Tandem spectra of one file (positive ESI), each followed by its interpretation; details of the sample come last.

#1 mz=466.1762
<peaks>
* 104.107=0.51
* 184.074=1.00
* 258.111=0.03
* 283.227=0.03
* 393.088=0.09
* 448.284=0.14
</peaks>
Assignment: Ranked ion formulas (unconfirmed): C19H34NO8P2+ (score 0.21, explains 84%); C24H30NNaO5P+ (score 0.08, explains 84%). By mass alone: 104.107 C5H14NO+. Eluted at 5.1 min.

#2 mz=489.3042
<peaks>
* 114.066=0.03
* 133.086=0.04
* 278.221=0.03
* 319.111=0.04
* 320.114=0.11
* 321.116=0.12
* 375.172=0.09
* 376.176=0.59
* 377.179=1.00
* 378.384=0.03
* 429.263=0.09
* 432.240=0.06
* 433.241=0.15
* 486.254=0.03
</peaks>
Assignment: Best ion formula, uncertain: C29H44O4P+. What was isolated is the M+2 isotope of that ion. Eluted at 5.9 min.

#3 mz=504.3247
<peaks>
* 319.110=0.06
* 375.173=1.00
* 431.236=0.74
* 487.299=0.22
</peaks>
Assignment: Best ion formula, uncertain: C29H47NO4P+. Eluted at 5.6 min.
Peaks:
319.110 C17H20O4P+ (C12H27N lost)
375.173 C21H28O4P+ (C8H19N lost)
431.236 C25H36O4P+ (C4H11N lost)
487.299 C29H44O4P+ (NH3 lost)
Chance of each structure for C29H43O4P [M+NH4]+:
CC(C)(C)c1cc2c(c(C(C)(C)C)c1)OP(=O)(O)Oc1c(cc(C(C)(C)C)cc1C(C)(C)C)C2, p=0.47
other, p=0.53

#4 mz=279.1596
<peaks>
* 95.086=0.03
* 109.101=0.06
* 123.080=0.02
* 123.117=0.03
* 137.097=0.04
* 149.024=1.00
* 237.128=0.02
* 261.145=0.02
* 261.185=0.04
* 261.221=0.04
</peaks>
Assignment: Likely formula C16H22O4 ([M+H]+, ion C16H23O4+). Class: Benzene and substituted derivatives. Eluted at 5.0 min.
Peaks:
109.101 C8H13+ (C8H10O4 lost)
137.097 C9H13O+ (C7H10O3 lost)
149.024 C8H5O3+ (C8H18O lost)
Chance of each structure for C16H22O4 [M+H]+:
Dibutyl phthalate, CCCCOC(=O)c1ccccc1C(=O)OCCCC, p=0.30
Diisobutyl phthalate, CC(C)COC(=O)c1ccccc1C(=O)OCC(C)C, p=0.07
MEHP, CCCCC(CC)COC(=O)c1ccccc1C(=O)O, p=0.05
other, p=0.58

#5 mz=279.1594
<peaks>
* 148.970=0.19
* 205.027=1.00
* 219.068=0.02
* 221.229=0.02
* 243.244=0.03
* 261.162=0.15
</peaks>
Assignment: Composition C16H23O4+; not identified further. A better scan would help confirm this. Much of the strong signal is not assigned to this ion. Eluted at 5.3 min.

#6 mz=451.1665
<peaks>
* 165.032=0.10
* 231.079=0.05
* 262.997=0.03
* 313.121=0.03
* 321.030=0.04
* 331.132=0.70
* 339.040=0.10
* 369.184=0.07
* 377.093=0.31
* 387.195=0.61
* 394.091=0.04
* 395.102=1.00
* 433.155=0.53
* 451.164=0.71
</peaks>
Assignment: Ranked ion formulas (unconfirmed): C19H33O8P2+ (score 0.19, explains 90%). Precursor loses H2O to 433.155. Eluted at 5.0 min.

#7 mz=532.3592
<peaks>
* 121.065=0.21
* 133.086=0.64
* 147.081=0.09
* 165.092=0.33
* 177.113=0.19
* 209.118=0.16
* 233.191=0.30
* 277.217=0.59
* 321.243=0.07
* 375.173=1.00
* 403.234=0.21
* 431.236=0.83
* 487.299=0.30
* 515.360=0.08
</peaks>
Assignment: By mass alone: 165.092 C10H13O2+, 133.086 C6H13O3+, 121.065 C8H9O+. Eluted at 5.9 min.

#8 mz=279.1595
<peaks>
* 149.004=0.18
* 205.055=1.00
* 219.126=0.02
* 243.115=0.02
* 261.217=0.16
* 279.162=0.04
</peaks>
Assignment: Composition C16H23O4+; not identified further. A better scan would help confirm this. Much of the strong signal is not assigned to this ion. Eluted at 5.2 min.

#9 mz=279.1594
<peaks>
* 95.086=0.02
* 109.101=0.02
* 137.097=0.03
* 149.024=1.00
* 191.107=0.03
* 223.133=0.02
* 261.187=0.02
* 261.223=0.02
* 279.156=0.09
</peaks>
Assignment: [M+H]+ of C16H22O4; a weak lead is Dibutyl phthalate, CCCCOC(=O)c1ccccc1C(=O)OCCCC or something close to it. Class: Benzene and substituted derivatives. Eluted at 5.3 min.
Peaks:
149.024 C8H5O3+ (C8H18O lost)
Chance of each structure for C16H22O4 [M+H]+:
Dibutyl phthalate, CCCCOC(=O)c1ccccc1C(=O)OCCCC, p=0.51
Diisobutyl phthalate, CC(C)COC(=O)c1ccccc1C(=O)OCC(C)C, p=0.07
MEHP, CCCCC(CC)COC(=O)c1ccccc1C(=O)O, p=0.05
other, p=0.37

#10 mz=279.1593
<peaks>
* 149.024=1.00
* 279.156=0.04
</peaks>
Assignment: [M+H]+ of C16H22O4; a weak lead is Dibutyl phthalate, CCCCOC(=O)c1ccccc1C(=O)OCCCC or something close to it. Class: Benzene and substituted derivatives. Eluted at 5.9 min.
Peaks:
149.024 C8H5O3+ (C8H18O lost)
Chance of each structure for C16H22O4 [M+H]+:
Dibutyl phthalate, CCCCOC(=O)c1ccccc1C(=O)OCCCC, p=0.52
Diisobutyl phthalate, CC(C)COC(=O)c1ccccc1C(=O)OCC(C)C, p=0.07
Octyl hydrogen phthalate, CCCCCCCCOC(=O)c1ccccc1C(=O)O, p=0.05
other, p=0.36

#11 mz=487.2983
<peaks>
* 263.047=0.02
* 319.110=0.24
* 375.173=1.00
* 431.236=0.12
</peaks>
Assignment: Tentatively CC(C)(C)c1cc2c(c(C(C)(C)C)c1)OP(=O)(O)Oc1c(cc(C(C)(C)C)cc1C(C)(C)C)C2 (C29H43O4P, [M+H]+). Class: Organic phosphoric acids and derivatives. Eluted at 5.0 min.
Peaks:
319.110 C17H20O4P+ (C12H24 lost)
375.173 C21H28O4P+ (C8H16 lost)
431.236 C25H36O4P+ (C4H8 lost)
Chance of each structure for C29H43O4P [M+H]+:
CC(C)(C)c1cc2c(c(C(C)(C)C)c1)OP(=O)(O)Oc1c(cc(C(C)(C)C)cc1C(C)(C)C)C2, p=0.54
CC(C)(C)c1ccc2c(C(C)(C)C)c1Cc1c(C(C)(C)C)ccc(c1C(C)(C)C)OP(=O)(O)O2, p=0.04
COP1(=O)Oc2c(cc(C(C)(C)C)cc2C(C)(C)C)-c2cc(C(C)(C)C)cc(C(C)(C)C)c2O1, p=0.04
CC(C)(C)c1cc2c(c(C(C)(C)C)c1)Cc1c(cc(C(C)(C)C)cc1C(C)(C)C)OP(=O)(O)O2, p=0.04
other, p=0.34

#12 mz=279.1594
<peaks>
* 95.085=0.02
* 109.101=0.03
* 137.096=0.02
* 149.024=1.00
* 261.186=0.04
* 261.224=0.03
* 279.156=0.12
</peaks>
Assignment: [M+H]+ of C16H22O4; a weak lead is Dibutyl phthalate, CCCCOC(=O)c1ccccc1C(=O)OCCCC or something close to it. Class: Benzene and substituted derivatives. Eluted at 5.5 min.
Peaks:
149.024 C8H5O3+ (C8H18O lost)
Chance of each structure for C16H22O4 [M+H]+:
Dibutyl phthalate, CCCCOC(=O)c1ccccc1C(=O)OCCCC, p=0.51
Diisobutyl phthalate, CC(C)COC(=O)c1ccccc1C(=O)OCC(C)C, p=0.07
MEHP, CCCCC(CC)COC(=O)c1ccccc1C(=O)O, p=0.05
other, p=0.37

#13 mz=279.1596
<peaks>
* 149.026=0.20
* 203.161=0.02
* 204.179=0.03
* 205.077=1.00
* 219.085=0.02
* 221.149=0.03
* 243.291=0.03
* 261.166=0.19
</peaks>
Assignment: Composition C16H23O4+; not identified further. A better scan would help confirm this. Much of the strong signal is not assigned to this ion. Eluted at 5.0 min.

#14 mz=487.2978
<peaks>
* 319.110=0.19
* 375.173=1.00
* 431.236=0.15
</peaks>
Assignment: Tentatively CC(C)(C)c1cc2c(c(C(C)(C)C)c1)OP(=O)(O)Oc1c(cc(C(C)(C)C)cc1C(C)(C)C)C2 (C29H43O4P, [M+H]+). Class: Organic phosphoric acids and derivatives. Eluted at 5.8 min.
Peaks:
319.110 C17H20O4P+ (C12H24 lost)
375.173 C21H28O4P+ (C8H16 lost)
431.236 C25H36O4P+ (C4H8 lost)
Chance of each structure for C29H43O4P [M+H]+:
CC(C)(C)c1cc2c(c(C(C)(C)C)c1)OP(=O)(O)Oc1c(cc(C(C)(C)C)cc1C(C)(C)C)C2, p=0.54
CC(C)(C)c1ccc2c(C(C)(C)C)c1Cc1c(C(C)(C)C)ccc(c1C(C)(C)C)OP(=O)(O)O2, p=0.04
COP1(=O)Oc2c(cc(C(C)(C)C)cc2C(C)(C)C)-c2cc(C(C)(C)C)cc(C(C)(C)C)c2O1, p=0.04
CC(C)(C)c1cc2c(c(C(C)(C)C)c1)Cc1c(cc(C(C)(C)C)cc1C(C)(C)C)OP(=O)(O)O2, p=0.04
other, p=0.34

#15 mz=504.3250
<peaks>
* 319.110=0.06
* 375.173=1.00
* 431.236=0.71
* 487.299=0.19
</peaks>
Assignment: Best ion formula, uncertain: C29H47NO4P+. Eluted at 5.1 min.
Peaks:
319.110 C17H20O4P+ (C12H27N lost)
375.173 C21H28O4P+ (C8H19N lost)
431.236 C25H36O4P+ (C4H11N lost)
487.299 C29H44O4P+ (NH3 lost)
Chance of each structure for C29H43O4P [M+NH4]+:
CC(C)(C)c1cc2c(c(C(C)(C)C)c1)OP(=O)(O)Oc1c(cc(C(C)(C)C)cc1C(C)(C)C)C2, p=0.47
other, p=0.53

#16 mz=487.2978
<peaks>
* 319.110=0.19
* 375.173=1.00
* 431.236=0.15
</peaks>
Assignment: Tentatively CC(C)(C)c1cc2c(c(C(C)(C)C)c1)OP(=O)(O)Oc1c(cc(C(C)(C)C)cc1C(C)(C)C)C2 (C29H43O4P, [M+H]+). Class: Organic phosphoric acids and derivatives. Eluted at 5.4 min.
Peaks:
319.110 C17H20O4P+ (C12H24 lost)
375.173 C21H28O4P+ (C8H16 lost)
431.236 C25H36O4P+ (C4H8 lost)
Chance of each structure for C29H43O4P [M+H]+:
CC(C)(C)c1cc2c(c(C(C)(C)C)c1)OP(=O)(O)Oc1c(cc(C(C)(C)C)cc1C(C)(C)C)C2, p=0.54
CC(C)(C)c1ccc2c(C(C)(C)C)c1Cc1c(C(C)(C)C)ccc(c1C(C)(C)C)OP(=O)(O)O2, p=0.04
COP1(=O)Oc2c(cc(C(C)(C)C)cc2C(C)(C)C)-c2cc(C(C)(C)C)cc(C(C)(C)C)c2O1, p=0.04
CC(C)(C)c1cc2c(c(C(C)(C)C)c1)Cc1c(cc(C(C)(C)C)cc1C(C)(C)C)OP(=O)(O)O2, p=0.04
other, p=0.34

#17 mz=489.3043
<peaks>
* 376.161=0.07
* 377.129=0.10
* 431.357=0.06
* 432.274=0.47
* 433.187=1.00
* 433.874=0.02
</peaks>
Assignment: Best ion formula, uncertain: C29H44O4P+. What was isolated is the M+2 isotope of that ion. Eluted at 5.7 min.

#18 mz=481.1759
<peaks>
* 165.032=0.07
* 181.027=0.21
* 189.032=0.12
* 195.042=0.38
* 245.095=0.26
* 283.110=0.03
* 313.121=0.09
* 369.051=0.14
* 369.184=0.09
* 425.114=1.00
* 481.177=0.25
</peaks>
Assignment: Ranked ion formulas (unconfirmed): C20H35O9P2+ (score 0.48, explains 100%); C25H31NaO6P+ (score 0.23, explains 100%). Precursor loses C4H8 to 425.114. Eluted at 5.3 min.

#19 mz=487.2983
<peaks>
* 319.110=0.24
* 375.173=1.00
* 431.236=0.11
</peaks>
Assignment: Tentatively CC(C)(C)c1cc2c(c(C(C)(C)C)c1)OP(=O)(O)Oc1c(cc(C(C)(C)C)cc1C(C)(C)C)C2 (C29H43O4P, [M+H]+). Class: Organic phosphoric acids and derivatives. Eluted at 5.1 min.
Peaks:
319.110 C17H20O4P+ (C12H24 lost)
375.173 C21H28O4P+ (C8H16 lost)
431.236 C25H36O4P+ (C4H8 lost)
Chance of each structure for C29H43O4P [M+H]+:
CC(C)(C)c1cc2c(c(C(C)(C)C)c1)OP(=O)(O)Oc1c(cc(C(C)(C)C)cc1C(C)(C)C)C2, p=0.54
CC(C)(C)c1ccc2c(C(C)(C)C)c1Cc1c(C(C)(C)C)ccc(c1C(C)(C)C)OP(=O)(O)O2, p=0.04
COP1(=O)Oc2c(cc(C(C)(C)C)cc2C(C)(C)C)-c2cc(C(C)(C)C)cc(C(C)(C)C)c2O1, p=0.04
CC(C)(C)c1cc2c(c(C(C)(C)C)c1)Cc1c(cc(C(C)(C)C)cc1C(C)(C)C)OP(=O)(O)O2, p=0.04
other, p=0.34

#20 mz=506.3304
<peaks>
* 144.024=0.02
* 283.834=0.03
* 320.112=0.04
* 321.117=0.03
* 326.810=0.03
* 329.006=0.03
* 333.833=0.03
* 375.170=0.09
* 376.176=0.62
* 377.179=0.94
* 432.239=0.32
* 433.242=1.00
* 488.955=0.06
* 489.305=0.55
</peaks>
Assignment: Best ion formula, uncertain: C29H47NO4P+. What was isolated is the M+2 isotope of that ion. Eluted at 5.8 min.

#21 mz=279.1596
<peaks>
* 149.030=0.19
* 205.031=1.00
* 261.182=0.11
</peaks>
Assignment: Composition C16H23O4+; not identified further. A better scan would help confirm this. Much of the strong signal is not assigned to this ion. Eluted at 5.7 min.

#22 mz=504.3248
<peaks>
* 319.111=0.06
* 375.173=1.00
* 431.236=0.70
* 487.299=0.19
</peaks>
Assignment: Best ion formula, uncertain: C29H47NO4P+. Eluted at 5.3 min.
Peaks:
319.111 C17H20O4P+ (C12H27N lost)
375.173 C21H28O4P+ (C8H19N lost)
431.236 C25H36O4P+ (C4H11N lost)
487.299 C29H44O4P+ (NH3 lost)
Chance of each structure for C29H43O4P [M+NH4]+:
CC(C)(C)c1cc2c(c(C(C)(C)C)c1)OP(=O)(O)Oc1c(cc(C(C)(C)C)cc1C(C)(C)C)C2, p=0.47
other, p=0.53

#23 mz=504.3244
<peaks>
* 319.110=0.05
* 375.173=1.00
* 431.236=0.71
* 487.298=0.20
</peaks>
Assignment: Best ion formula, uncertain: C29H47NO4P+. Eluted at 5.7 min.
Peaks:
319.110 C17H20O4P+ (C12H27N lost)
375.173 C21H28O4P+ (C8H19N lost)
431.236 C25H36O4P+ (C4H11N lost)
487.298 C29H44O4P+ (NH3 lost)
Chance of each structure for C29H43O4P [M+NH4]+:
CC(C)(C)c1cc2c(c(C(C)(C)C)c1)OP(=O)(O)Oc1c(cc(C(C)(C)C)cc1C(C)(C)C)C2, p=0.47
other, p=0.53

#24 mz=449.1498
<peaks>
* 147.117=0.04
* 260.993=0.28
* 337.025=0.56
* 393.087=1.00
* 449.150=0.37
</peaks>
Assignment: Ranked ion formulas (unconfirmed): C19H31O8P2+ (score 0.45, explains 100%); C24H27NaO5P+ (score 0.09, explains 100%). Precursor loses C4H8 to 393.087. Eluted at 5.1 min.

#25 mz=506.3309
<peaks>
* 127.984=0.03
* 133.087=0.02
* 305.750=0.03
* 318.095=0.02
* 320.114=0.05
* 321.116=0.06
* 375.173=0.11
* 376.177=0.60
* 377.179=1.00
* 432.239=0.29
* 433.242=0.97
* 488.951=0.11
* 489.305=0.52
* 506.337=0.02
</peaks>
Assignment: Best ion formula, uncertain: C29H47NO4P+. What was isolated is the M+2 isotope of that ion. Eluted at 5.6 min.

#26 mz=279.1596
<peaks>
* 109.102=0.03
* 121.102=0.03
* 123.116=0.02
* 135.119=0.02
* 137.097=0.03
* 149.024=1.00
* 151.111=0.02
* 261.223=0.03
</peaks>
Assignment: [M+H]+ of C16H22O4; a weak lead is Dibutyl phthalate, CCCCOC(=O)c1ccccc1C(=O)OCCCC or something close to it. Class: Benzene and substituted derivatives. Eluted at 5.7 min.
Peaks:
149.024 C8H5O3+ (C8H18O lost)
Chance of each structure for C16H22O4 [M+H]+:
Dibutyl phthalate, CCCCOC(=O)c1ccccc1C(=O)OCCCC, p=0.51
Diisobutyl phthalate, CC(C)COC(=O)c1ccccc1C(=O)OCC(C)C, p=0.07
MEHP, CCCCC(CC)COC(=O)c1ccccc1C(=O)O, p=0.05
other, p=0.37

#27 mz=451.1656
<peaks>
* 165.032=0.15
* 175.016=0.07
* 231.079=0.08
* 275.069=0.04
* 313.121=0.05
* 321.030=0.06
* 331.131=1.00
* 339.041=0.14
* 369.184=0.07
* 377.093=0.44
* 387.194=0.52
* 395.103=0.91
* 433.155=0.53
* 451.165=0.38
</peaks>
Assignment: Ranked ion formulas (unconfirmed): C19H33O8P2+ (score 0.68, explains 98%). If right, neutral C19H32O8P2, [M+H]+. Assuming C19H33O8P2+: fragments: 433.155 C19H31O7P2+, 395.103 C15H25O8P2+, 377.093 C15H23O7P2+, 369.184 C19H30O5P+, 339.041 C11H17O8P2+, 321.030 C11H15O7P2+, 313.121 C15H22O5P+, 231.079 C10H16O4P+, 175.016 C6H8O4P+, 165.032 C5H10O4P+. Precursor loses H2O to 433.155, C4H8 to 395.103. Eluted at 5.2 min.

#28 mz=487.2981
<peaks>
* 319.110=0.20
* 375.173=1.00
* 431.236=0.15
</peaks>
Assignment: Tentatively CC(C)(C)c1cc2c(c(C(C)(C)C)c1)OP(=O)(O)Oc1c(cc(C(C)(C)C)cc1C(C)(C)C)C2 (C29H43O4P, [M+H]+). Class: Organic phosphoric acids and derivatives. Eluted at 5.3 min.
Peaks:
319.110 C17H20O4P+ (C12H24 lost)
375.173 C21H28O4P+ (C8H16 lost)
431.236 C25H36O4P+ (C4H8 lost)
Chance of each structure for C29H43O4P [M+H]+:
CC(C)(C)c1cc2c(c(C(C)(C)C)c1)OP(=O)(O)Oc1c(cc(C(C)(C)C)cc1C(C)(C)C)C2, p=0.54
CC(C)(C)c1ccc2c(C(C)(C)C)c1Cc1c(C(C)(C)C)ccc(c1C(C)(C)C)OP(=O)(O)O2, p=0.04
COP1(=O)Oc2c(cc(C(C)(C)C)cc2C(C)(C)C)-c2cc(C(C)(C)C)cc(C(C)(C)C)c2O1, p=0.04
CC(C)(C)c1cc2c(c(C(C)(C)C)c1)Cc1c(cc(C(C)(C)C)cc1C(C)(C)C)OP(=O)(O)O2, p=0.04
other, p=0.34

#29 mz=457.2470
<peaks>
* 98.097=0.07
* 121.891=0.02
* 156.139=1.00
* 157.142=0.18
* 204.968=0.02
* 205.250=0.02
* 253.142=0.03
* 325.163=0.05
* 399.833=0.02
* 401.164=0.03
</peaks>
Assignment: By mass alone: 156.139 C9H18NO+, 98.097 C6H12N+. Eluted at 5.2 min.

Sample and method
MS platform: LTQ Velos ETD
Sample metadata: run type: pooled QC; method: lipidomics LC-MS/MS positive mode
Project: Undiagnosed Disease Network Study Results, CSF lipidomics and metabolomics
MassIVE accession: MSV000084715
